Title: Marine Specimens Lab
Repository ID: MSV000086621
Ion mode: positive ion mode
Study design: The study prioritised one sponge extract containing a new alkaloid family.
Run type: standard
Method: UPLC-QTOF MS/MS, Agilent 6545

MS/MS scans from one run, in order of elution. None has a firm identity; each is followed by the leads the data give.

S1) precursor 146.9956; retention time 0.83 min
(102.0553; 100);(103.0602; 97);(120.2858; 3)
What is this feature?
Best ion formula, uncertain: C4H4ClN2O2+. This scan alone may not settle the call. Some main peaks are unassigned, so the spectrum may be mixed.

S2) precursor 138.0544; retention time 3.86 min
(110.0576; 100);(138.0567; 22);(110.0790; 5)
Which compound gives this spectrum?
Ion formula C7H8NO2+; adduct and structure open. This scan alone may not settle the call.

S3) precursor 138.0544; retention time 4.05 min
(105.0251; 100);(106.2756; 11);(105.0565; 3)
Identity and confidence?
Ion formula C7H8NO2+; adduct and structure open. This scan alone may not settle the call. Some main peaks are unassigned, so the spectrum may be mixed.
